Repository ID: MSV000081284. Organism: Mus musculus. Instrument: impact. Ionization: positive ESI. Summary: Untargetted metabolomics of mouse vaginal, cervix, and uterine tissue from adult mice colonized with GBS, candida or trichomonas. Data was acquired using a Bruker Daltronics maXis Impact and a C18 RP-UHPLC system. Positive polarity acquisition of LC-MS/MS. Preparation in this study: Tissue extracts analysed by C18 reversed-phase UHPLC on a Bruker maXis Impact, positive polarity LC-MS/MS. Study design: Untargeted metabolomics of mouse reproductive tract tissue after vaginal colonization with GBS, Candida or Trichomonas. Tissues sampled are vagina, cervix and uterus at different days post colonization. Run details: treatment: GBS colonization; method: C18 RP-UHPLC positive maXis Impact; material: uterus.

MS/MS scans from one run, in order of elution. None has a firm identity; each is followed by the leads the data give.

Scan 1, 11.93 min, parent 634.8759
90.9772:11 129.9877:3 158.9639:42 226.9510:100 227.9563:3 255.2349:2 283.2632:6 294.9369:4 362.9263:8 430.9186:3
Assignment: Reads as inorganic or metal-containing ion. (p = 0.80)

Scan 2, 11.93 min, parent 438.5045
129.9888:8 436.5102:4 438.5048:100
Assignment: Best ion formula, uncertain: C30H64N+. A better scan would help confirm this.

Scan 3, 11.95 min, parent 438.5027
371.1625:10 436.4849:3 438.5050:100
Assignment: Best ion formula, uncertain: C30H64N+. A better scan would help confirm this.

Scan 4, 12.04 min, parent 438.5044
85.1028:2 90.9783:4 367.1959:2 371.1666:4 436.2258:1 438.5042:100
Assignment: Best ion formula, uncertain: C30H64N+. A better scan would help confirm this.

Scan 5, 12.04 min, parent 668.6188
90.9772:6 158.9634:8 226.9527:34 243.9444:4 283.2629:100[C18H35O2+] 284.2667:24 309.2800:5[C20H37O2+] 311.2939:82[C20H39O2+] 312.2968:22 668.6198:58[C41H82NO5+ (precursor)]
Assignment: Best ion formula, uncertain: C41H82NO5+.

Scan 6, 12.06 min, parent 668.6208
158.9630:8 226.9506:19 243.9401:4 283.2640:100[C18H35O2+] 284.2667:18 311.2943:96[C20H39O2+] 312.2977:17 666.5032:4 666.6041:5 668.6203:45[C41H82NO5+ (precursor)]
Assignment: Best ion formula, uncertain: C41H82NO5+.

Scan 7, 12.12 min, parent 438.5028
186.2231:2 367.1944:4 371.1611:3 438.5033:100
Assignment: Best ion formula, uncertain: C30H64N+. A better scan would help confirm this.

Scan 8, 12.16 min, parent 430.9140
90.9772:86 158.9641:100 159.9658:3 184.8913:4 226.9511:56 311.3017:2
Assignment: Reads as salt cluster ion (C6H6O12Na7+). (p = 0.84)

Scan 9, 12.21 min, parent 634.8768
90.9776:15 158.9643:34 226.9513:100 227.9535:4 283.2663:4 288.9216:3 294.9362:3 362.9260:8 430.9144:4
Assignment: Reads as inorganic or metal-containing ion. (p = 0.80)

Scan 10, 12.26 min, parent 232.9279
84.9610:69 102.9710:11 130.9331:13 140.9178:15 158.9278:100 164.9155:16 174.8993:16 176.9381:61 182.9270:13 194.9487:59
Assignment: Reads as inorganic or metal-containing ion. (p = 0.80)

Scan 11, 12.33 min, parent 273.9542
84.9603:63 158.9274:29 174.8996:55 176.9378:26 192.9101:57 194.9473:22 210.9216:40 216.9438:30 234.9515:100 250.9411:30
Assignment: Reads as inorganic or metal-containing ion. (p = 0.80)

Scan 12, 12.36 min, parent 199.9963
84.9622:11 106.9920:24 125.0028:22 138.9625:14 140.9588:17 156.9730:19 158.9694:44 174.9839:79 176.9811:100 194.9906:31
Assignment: Reads as inorganic or metal-containing ion. (p = 0.80)

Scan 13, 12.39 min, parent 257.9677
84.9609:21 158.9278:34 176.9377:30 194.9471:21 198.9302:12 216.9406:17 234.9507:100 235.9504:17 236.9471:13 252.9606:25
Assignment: Reads as inorganic or metal-containing ion. (p = 0.80)

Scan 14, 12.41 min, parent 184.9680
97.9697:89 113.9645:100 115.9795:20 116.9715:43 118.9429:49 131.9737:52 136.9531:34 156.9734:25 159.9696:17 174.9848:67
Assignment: Reads as inorganic or metal-containing ion. (p = 0.80)

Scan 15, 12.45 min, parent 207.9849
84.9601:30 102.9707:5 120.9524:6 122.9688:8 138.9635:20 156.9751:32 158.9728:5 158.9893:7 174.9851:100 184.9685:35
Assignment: Reads as inorganic or metal-containing ion. (p = 0.80)
